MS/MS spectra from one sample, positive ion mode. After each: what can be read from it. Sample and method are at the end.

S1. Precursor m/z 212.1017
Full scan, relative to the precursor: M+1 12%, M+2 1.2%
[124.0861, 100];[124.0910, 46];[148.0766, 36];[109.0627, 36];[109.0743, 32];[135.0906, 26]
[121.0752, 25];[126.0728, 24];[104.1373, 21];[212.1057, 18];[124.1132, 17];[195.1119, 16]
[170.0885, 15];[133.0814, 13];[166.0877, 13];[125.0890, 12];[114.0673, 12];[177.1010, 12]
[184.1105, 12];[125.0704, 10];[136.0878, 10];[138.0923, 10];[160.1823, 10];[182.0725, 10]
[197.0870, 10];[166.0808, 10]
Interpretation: Ion formula C9H14N3O3+; adduct and structure open. This scan alone may not settle the call. RT = 46 s CE 15.

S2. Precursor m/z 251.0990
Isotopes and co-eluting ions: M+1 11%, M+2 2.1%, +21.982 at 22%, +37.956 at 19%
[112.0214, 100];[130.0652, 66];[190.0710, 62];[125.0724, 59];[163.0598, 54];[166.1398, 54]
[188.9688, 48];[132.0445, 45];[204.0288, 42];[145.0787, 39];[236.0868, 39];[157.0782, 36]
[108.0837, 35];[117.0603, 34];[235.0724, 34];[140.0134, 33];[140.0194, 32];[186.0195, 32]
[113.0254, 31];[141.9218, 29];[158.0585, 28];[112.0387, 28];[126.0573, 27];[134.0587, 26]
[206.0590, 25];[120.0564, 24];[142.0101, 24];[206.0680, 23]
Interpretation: Best ion formula, uncertain: C10H16N2NaO4+. Another ion of the same compound would help confirm this. RT = 47 s CE 15.

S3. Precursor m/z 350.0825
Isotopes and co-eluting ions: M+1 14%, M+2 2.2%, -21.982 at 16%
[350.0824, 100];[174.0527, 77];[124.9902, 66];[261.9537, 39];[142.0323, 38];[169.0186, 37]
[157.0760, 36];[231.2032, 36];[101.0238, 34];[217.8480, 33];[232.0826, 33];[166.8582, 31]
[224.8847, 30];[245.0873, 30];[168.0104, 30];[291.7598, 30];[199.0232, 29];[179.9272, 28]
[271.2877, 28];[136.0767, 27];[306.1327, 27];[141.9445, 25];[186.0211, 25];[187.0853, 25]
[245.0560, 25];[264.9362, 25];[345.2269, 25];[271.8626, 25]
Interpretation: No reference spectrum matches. No confident formula. Neutral losses: C6H8O6 to 174.0527. Low-mass fragments fit 136.0767 C8H10NO+, 101.0238 C4H5O3+. Possible markers: 136.0767 (tyrosine immonium). RT = 53 s CE 15.

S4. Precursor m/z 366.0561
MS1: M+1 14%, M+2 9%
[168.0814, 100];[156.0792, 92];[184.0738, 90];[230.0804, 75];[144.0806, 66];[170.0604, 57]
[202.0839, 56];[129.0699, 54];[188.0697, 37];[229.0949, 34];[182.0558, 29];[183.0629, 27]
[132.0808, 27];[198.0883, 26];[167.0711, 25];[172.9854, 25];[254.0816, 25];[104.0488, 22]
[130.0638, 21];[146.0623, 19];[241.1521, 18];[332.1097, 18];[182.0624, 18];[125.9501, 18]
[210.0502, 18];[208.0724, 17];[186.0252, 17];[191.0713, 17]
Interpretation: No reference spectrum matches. No confident formula. Low-mass fragments fit 132.0808 C9H10N+, 129.0699 C10H9+. RT = 55 s CE 15.

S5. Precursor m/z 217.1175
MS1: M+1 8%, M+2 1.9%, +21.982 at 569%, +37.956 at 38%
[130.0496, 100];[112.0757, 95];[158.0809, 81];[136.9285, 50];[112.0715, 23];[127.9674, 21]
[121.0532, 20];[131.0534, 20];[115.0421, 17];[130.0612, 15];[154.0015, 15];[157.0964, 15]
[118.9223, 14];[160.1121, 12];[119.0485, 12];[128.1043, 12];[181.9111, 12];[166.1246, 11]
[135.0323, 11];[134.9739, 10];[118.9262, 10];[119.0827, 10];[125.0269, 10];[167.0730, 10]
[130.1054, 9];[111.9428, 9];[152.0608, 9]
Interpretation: Best ion formula, uncertain: C9H17N2O4+. Likely class: Carboxylic acids and derivatives. RT = 75 s CE 15.
Assigned peaks: 112.0757 = C6H10NO+ (loss of C3H7NO3) | 119.0485 = C8H7O+ (loss of CH10N2O3) | 119.0827 = C4H11N2O2+ (loss of C5H6O2) | 130.0496 = C5H8NO3+ (loss of C4H9NO) | 157.0964 = C7H13N2O2+ (loss of C2H4O2) | 158.0809 = C7H12NO3+ (loss of C2H5NO)

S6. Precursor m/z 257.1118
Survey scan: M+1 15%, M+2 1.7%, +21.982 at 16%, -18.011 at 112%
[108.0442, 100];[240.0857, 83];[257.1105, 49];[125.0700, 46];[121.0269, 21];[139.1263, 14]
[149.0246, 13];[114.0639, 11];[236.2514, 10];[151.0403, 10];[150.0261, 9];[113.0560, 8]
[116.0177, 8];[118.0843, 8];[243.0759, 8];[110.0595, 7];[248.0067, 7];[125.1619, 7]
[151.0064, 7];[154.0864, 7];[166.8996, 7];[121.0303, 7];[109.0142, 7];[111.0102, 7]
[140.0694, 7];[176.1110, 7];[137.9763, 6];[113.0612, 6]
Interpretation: Best ion formula, uncertain: C11H17N2O5+. RT = 89 s CE 15.
Chance of each structure for C11H16N2O5 [M+H]+: 1-(beta-Ribofuranosyl)-1,4-dihydronicotinamide, NC(=O)C1=CN(C2OC(CO)C(O)C2O)C=CC1 44% | NC(=O)C1=CN(C2OC(CO)C(O)C2O)CC=C1 3% | other 53%
Assigned peaks: 108.0442 = C6H6NO+ (loss of C5H11NO4) | 109.0142 = C2H5O5+ (loss of C9H12N2) | 110.0595 = C6H8NO+ (loss of C5H9NO4) | 125.0700 = C6H9N2O+ (loss of C5H8O4) | 140.0694 = C7H10NO2+ (loss of C4H7NO3) | 149.0246 = C8H5O3+ (loss of C3H12N2O2) | 151.0403 = C8H7O3+ (loss of C3H10N2O2) | 154.0864 = C8H12NO2+ (loss of C3H5NO3) | 240.0857 = C11H14NO5+ (loss of NH3) | 257.1105 = C11H17N2O5+ (precursor)

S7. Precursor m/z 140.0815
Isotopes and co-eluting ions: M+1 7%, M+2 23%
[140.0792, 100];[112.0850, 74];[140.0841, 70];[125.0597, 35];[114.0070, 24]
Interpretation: Best ion formula, uncertain: C6H10N3O+. RT = 90 s CE 15.

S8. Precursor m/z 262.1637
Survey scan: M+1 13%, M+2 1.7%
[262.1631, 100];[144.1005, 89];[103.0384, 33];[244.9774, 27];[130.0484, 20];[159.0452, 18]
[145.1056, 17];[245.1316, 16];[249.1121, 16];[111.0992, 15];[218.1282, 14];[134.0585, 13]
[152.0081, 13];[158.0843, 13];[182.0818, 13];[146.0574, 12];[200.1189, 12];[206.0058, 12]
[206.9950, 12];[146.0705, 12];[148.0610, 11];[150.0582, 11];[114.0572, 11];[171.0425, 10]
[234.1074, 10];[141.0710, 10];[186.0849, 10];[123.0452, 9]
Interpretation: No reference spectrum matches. No confident formula. Low-mass fragments fit 103.0384 C4H7O3+. RT = 103 s CE 15.

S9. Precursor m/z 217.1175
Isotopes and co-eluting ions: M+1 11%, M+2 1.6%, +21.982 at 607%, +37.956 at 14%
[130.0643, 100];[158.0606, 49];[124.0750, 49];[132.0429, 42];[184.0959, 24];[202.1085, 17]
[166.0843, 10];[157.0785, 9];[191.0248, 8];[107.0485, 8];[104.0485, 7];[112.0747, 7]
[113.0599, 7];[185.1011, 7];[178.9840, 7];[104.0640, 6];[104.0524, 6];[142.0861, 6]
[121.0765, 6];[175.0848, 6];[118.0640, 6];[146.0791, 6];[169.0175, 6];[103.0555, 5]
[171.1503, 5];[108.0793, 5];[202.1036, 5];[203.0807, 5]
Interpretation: Best ion formula, uncertain: C9H17N2O4+. Another ion of the same compound would help confirm this. RT = 108 s CE 15.

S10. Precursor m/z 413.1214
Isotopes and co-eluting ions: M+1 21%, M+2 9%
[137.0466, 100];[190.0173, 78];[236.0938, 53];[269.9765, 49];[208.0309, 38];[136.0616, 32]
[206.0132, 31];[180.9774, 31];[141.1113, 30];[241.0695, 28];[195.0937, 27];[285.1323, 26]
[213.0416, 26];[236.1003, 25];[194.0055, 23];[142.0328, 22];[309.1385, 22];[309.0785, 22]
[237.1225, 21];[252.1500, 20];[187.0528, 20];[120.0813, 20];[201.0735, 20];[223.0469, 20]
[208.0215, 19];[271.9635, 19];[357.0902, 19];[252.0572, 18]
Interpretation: C15H21N6O6S+; most likely C15H20N6O6S as [M+H]+. No structure assigned. Likely class: 5'-deoxyribonucleosides. This scan alone may not settle the call. RT = 108 s CE 15.
Chance of each structure for C15H20N6O6S [M+H]+: CC(=O)NC(CSCC1OC(n2cnc3c(N)ncnc32)C(O)C1O)C(=O)O (in silico) 20% | other 80%
Assigned peaks: 120.0813 = C8H10N+ | 137.0466 = C5H5N4O+ | 142.0328 = C6H8NOS+ | 195.0937 = C10H15N2S+ | 223.0469 = C8H7N4O4+ (loss of C7H14N2O2S) | 236.1003 = C6H14N5O5+ (loss of C9H7NOS) | 237.1225 = C12H17N2O3+ (loss of C3H4N4O3S) | 309.0785 = C11H13N6O3S+ (loss of C4H8O3) | 309.1385 = C14H21N4O2S+ (loss of CN2O4)

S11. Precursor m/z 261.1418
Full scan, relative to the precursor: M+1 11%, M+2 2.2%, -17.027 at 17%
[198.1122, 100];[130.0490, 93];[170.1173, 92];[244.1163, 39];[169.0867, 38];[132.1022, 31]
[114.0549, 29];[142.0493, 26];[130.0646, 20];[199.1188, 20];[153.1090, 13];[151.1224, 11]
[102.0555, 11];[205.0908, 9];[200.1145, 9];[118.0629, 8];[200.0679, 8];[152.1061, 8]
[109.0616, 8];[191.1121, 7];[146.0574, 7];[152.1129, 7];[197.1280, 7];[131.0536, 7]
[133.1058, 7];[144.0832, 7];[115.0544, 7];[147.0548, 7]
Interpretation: [M+H]+ of C11H20N2O5; a weak lead is CC(C)CC(NC(CCC(N)=O)C(=O)O)C(=O)O or something close to it. Likely class: Carboxylic acids and derivatives. This scan alone may not settle the call. RT = 120 s CE 15.
Chance of each structure for C11H20N2O5 [M+H]+: CC(C)CC(NC(CCC(N)=O)C(=O)O)C(=O)O 29% | other 71%
Assigned peaks: 102.0555 = C4H8NO2+ (loss of C7H13NO3) | 109.0616 = C2H9N2O3+ (loss of C9H12O2) | 114.0549 = C5H8NO2+ (loss of C6H13NO3) | 115.0544 = C9H7+ (loss of C2H14N2O5) | 130.0490 = C5H8NO3+ (loss of C6H13NO2) | 130.0646 = C9H8N+ (loss of C2H13NO5) | 132.1022 = C6H14NO2+ (loss of C5H7NO3) | 142.0493 = C6H8NO3+ (loss of C5H13NO2) | 147.0548 = C8H7N2O+ (loss of C3H14O4) | 151.1224 = C9H15N2+ (loss of C2H6O5) | 152.1061 = C9H14NO+ (loss of C2H7NO4) | 169.0867 = C9H13O3+ (loss of C2H8N2O2) | 170.1173 = C9H16NO2+ (loss of C2H5NO3) | 197.1280 = C10H17N2O2+ (loss of CH2O2 + H2O) | 198.1122 = C10H16NO3+ (loss of CH5NO2) | 244.1163 = C11H18NO5+ (loss of NH3)

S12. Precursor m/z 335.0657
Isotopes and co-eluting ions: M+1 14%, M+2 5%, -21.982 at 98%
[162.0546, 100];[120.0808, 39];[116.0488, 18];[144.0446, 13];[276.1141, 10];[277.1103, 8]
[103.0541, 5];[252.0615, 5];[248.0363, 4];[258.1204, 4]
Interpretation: [M+Na]+ of C13H16N2O5S; a weak lead is Acetaminophen mercapturate, CC(=O)Nc1ccc(O)c(SCC(NC(C)=O)C(=O)O)c1 or something close to it. This scan alone may not settle the call. RT = 125 s CE 15.
Chance of each structure for C13H16N2O5S [M+Na]+: Acetaminophen mercapturate, CC(=O)Nc1ccc(O)c(SCC(NC(C)=O)C(=O)O)c1 32% | other 68%
Assigned peaks: 103.0541 = C8H7+ | 116.0488 = C8H6N+ | 120.0808 = C8H10N+ | 162.0546 = C9H8NO2+ (loss of C4H8NNaO3S)

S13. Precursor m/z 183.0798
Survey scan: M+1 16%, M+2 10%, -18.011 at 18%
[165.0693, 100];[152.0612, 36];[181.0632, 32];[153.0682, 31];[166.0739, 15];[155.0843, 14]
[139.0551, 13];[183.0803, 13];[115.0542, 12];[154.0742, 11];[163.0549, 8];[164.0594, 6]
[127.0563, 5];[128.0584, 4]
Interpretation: Best ion formula, uncertain: C13H11O+. Another ion of the same compound would help confirm this. RT = 136 s CE 15.
Assigned peaks: 115.0542 = C9H7+ (loss of C4H4O) | 139.0551 = C11H7+ (loss of C2H4O) | 155.0843 = C12H11+ (loss of CO) | 165.0693 = C13H9+ (loss of H2O) | 183.0803 = C13H11O+ (precursor)

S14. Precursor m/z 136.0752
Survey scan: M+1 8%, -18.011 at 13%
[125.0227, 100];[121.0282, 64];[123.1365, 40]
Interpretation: Best ion formula, uncertain: C8H10NO+. This scan alone may not settle the call. Some main peaks are unassigned, so the spectrum may be mixed. RT = 141 s CE 15.

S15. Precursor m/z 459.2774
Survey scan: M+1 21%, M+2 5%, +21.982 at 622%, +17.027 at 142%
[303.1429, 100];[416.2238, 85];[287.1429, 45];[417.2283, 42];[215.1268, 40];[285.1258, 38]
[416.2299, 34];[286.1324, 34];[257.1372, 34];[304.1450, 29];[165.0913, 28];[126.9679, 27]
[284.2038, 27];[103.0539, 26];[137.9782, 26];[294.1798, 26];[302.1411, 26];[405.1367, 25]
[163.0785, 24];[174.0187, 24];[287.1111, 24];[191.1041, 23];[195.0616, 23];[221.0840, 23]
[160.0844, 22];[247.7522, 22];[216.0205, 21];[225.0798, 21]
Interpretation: Ion formula C20H43O11+; adduct and structure open. This scan alone may not settle the call. Some main peaks are unassigned, so the spectrum may be mixed. RT = 149 s CE 15.

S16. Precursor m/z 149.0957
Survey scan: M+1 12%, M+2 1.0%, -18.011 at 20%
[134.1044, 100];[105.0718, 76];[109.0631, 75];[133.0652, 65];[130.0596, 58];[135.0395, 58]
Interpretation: Best ion formula, uncertain: C10H13O+. Some main peaks are unassigned, so the spectrum may be mixed. RT = 157 s CE 15.

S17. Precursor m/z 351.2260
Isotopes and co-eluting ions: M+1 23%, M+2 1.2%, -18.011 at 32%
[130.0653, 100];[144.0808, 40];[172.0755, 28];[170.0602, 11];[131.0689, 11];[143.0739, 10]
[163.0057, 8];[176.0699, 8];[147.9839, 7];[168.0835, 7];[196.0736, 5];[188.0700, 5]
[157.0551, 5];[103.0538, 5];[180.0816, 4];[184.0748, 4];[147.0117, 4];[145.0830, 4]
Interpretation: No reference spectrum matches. No confident formula. Low-mass fragments fit 144.0808 C10H10N+, 130.0653 C9H8N+. Possible markers: 130.0653 (indole methylene). RT = 165 s CE 15.

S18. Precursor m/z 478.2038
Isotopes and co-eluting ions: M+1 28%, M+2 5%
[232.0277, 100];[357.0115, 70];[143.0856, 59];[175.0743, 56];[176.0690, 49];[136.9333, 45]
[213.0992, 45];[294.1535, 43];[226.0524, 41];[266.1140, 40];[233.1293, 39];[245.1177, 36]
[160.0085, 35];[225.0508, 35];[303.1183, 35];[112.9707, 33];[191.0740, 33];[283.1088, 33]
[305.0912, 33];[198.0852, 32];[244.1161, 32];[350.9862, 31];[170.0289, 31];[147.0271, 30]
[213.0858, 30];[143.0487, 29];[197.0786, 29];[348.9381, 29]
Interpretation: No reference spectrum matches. No confident formula. Low-mass fragments fit 143.0856 C11H11+. RT = 166 s CE 15.

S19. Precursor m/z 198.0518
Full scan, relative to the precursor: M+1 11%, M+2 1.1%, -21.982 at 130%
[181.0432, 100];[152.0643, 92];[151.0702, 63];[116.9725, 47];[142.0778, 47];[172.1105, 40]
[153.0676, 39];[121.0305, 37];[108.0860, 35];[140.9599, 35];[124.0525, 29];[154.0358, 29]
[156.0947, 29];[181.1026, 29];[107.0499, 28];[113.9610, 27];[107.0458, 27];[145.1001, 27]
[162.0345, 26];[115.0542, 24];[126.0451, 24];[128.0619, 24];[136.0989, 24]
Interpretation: Best ion formula, uncertain: C10H9NNaO2+. Another ion of the same compound would help confirm this. Some main peaks are unassigned, so the spectrum may be mixed. RT = 169 s CE 15.

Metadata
Instrument: Waters SYNAPT G2-S
